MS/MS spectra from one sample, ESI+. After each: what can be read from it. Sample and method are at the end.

{"SpectrumId": "S1", "SelectedIonMz": 565.5665, "masses": [565.5673,327.3382,311.3138,310.3108,309.3268,300.3099,299.3044,283.2827,282.2788,281.2953], "heights": [100,12,13,56,10,3,11,10,54,11], "ann": ["precursor","C20H43N2O+","","C20H40NO+","C20H41N2+","","C18H39N2O+","","C18H36NO+","C18H37N2+"]}
Assignment: [M+H]+ of C36H72N2O2; probably N-[2-(hexadecanoylamino)ethyl]octadecanamide, CCCCCCCCCCCCCCCCCC(=O)NCCNC(=O)CCCCCCCCCCCCCCC or a near isomer. Class: Fatty Acyls. Estimated probability 0.73. tR 9.0 min.
Structure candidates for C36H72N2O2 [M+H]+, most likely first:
  N-[2-(hexadecanoylamino)ethyl]octadecanamide, CCCCCCCCCCCCCCCCCC(=O)NCCNC(=O)CCCCCCCCCCCCCCC, p=73%
  something else, p=27%

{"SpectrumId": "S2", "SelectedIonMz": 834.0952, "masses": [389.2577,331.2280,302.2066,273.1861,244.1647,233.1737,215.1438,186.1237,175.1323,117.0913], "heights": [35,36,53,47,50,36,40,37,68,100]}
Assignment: Fragments with one fitting formula: 117.0913 C6H13O2+. tR 8.9 min.

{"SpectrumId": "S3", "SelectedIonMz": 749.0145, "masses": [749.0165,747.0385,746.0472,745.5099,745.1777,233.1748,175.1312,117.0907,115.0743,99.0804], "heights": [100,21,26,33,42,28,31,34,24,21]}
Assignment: No confident match or formula. tR 9.1 min.

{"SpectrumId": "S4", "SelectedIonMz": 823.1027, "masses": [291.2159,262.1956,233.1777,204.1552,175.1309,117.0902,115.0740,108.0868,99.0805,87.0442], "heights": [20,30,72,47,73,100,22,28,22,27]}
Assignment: Fragments with one fitting formula: 99.0805 C6H11O+, 87.0442 C4H7O2+. tR 8.9 min.

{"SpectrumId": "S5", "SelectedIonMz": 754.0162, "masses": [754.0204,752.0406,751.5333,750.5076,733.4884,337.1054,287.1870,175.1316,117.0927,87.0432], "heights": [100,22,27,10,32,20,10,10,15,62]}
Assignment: Fragments with one fitting formula: 87.0432 C4H7O2+. tR 8.7 min.

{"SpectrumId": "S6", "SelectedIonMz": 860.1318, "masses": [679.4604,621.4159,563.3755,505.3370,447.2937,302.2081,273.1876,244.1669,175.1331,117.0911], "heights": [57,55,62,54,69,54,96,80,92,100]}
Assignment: Fragments with one fitting formula: 117.0911 C6H13O2+. tR 9.1 min.

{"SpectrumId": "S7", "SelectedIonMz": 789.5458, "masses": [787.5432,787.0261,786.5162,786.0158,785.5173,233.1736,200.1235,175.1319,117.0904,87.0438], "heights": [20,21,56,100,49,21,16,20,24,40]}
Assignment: Fragments with one fitting formula: 87.0438 C4H7O2+. tR 8.8 min.

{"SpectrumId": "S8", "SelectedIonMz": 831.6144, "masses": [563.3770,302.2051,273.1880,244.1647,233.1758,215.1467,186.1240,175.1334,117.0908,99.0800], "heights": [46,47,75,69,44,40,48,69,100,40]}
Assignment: Not annotated. tR 8.9 min.

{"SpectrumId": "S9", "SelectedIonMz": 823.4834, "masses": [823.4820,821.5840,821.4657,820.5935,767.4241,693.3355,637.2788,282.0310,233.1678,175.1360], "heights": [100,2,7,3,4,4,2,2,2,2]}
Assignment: Best ion formula, uncertain: C42H72NaO14+. This scan alone may not settle the call. tR 8.7 min.

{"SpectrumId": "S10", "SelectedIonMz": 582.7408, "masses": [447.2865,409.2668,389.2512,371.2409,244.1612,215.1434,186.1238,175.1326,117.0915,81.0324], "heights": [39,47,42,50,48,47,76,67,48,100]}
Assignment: Fragments with one fitting formula: 117.0915 C6H13O2+. tR 9.1 min.

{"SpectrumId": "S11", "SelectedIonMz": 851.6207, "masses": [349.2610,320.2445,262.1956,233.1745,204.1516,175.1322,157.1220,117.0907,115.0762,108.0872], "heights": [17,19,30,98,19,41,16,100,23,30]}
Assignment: Unknown. tR 9.1 min.

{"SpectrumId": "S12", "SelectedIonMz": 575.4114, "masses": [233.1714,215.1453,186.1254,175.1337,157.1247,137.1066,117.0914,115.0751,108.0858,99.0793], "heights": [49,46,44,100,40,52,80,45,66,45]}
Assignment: Fragments with one fitting formula: 137.1066 C8H13N2+, 117.0914 C6H13O2+. tR 9.1 min.

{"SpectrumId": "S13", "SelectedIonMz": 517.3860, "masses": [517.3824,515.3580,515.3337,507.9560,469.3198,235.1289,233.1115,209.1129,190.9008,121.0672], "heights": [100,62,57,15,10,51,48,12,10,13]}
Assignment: The ion is C30H54NaO5+. This scan alone may not settle the call. tR 8.8 min.

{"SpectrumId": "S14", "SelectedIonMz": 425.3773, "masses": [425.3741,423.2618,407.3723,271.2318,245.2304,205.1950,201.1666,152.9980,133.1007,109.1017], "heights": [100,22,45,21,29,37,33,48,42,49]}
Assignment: Fragments with one fitting formula: 133.1007 C10H13+, 109.1017 C8H13+. tR 9.0 min.

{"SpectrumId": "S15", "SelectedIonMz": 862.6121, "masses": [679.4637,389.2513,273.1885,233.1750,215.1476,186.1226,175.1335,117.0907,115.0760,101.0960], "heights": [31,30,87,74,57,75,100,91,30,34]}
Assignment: Fragments with one fitting formula: 115.0760 C6H11O2+. tR 9.1 min.

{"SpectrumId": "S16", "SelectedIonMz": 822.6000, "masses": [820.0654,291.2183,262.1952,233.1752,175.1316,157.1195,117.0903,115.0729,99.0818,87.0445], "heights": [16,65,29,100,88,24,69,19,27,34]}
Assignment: Fragments with one fitting formula: 87.0445 C4H7O2+. tR 8.9 min.

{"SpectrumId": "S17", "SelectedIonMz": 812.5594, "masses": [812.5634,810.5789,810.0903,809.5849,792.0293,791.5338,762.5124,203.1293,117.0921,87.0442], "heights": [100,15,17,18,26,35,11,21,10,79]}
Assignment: Fragments with one fitting formula: 87.0442 C4H7O2+. tR 9.0 min.

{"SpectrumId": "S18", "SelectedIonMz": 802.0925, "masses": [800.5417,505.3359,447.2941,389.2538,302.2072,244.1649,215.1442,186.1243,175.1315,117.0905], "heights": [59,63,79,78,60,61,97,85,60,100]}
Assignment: Unassigned. tR 8.8 min.

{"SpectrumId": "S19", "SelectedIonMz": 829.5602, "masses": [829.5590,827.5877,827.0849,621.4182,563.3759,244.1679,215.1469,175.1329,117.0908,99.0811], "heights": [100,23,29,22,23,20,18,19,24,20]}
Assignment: Fragments with one fitting formula: 99.0811 C6H11O+. tR 9.0 min.

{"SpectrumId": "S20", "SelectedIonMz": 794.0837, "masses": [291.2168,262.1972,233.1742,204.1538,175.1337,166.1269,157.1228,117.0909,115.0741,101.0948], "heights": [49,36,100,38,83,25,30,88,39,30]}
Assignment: Fragments with one fitting formula: 157.1228 C9H17O2+, 117.0909 C6H13O2+. tR 8.7 min.

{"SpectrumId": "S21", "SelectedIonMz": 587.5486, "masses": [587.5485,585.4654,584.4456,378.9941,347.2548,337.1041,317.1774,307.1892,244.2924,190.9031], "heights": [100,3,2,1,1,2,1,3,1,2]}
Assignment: The ion is C36H72N2NaO2+. Another ion of the same compound would help confirm this. tR 9.0 min.

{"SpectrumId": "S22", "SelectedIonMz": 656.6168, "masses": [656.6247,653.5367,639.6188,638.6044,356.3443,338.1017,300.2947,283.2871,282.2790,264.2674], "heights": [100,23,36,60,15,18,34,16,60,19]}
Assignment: Neutral losses: H2O to 638.6044. Candidate ion formulas, none certain: C40H82NO5+ (53% of fragment height). Top candidate: [M+H]+ of C40H81NO5. If C40H82NO5+: main product ions: 638.6044 C40H80NO4+, 282.2790 C18H36NO+, 264.2674 C18H34N+. tR 9.0 min.

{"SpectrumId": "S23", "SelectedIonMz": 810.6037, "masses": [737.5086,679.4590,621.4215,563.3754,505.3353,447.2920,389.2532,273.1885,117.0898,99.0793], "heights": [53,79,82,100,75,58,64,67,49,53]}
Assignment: No annotation. tR 8.8 min.

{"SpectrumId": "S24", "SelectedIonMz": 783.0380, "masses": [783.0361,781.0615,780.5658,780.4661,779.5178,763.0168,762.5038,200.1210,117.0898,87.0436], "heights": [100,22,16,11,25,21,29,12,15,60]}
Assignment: Fragments with one fitting formula: 87.0436 C4H7O2+. tR 8.9 min.

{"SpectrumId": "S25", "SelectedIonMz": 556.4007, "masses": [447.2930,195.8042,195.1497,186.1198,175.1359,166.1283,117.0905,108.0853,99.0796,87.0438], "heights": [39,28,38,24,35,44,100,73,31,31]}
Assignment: Fragments with one fitting formula: 87.0438 C4H7O2+. tR 9.0 min.

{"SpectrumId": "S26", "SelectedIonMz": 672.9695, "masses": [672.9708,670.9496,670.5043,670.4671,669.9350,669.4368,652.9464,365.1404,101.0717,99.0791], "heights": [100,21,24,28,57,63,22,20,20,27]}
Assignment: Fragments with one fitting formula: 101.0717 C4H9N2O+. tR 8.8 min.

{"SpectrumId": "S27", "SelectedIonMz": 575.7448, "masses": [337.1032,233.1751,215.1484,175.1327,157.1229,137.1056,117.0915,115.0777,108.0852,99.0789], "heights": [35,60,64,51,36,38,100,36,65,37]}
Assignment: Fragments with one fitting formula: 157.1229 C9H17O2+, 117.0915 C6H13O2+. tR 9.1 min.

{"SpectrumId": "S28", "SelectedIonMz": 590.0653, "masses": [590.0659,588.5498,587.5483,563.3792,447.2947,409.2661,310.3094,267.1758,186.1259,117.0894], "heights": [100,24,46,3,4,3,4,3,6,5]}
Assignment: Reads as inorganic or metal-containing ion. Estimated probability 0.80. tR 9.1 min.

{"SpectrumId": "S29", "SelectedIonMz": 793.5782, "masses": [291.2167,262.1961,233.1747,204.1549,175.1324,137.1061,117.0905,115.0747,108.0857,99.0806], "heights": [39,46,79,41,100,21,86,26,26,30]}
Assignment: Fragments with one fitting formula: 99.0806 C6H11O+. tR 8.8 min.

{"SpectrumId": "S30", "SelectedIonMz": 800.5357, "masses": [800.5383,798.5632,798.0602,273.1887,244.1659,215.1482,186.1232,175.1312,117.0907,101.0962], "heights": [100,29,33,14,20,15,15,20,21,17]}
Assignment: Fragments with one fitting formula: 101.0962 C6H13O+. tR 8.8 min.

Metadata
Organism: Homo sapiens
Mass spectrometer: maXis
Preparation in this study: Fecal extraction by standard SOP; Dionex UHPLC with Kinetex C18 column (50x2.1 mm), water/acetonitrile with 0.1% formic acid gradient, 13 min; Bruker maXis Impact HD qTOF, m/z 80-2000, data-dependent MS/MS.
Sample metadata: material: feces
Study: Danone fermentation study
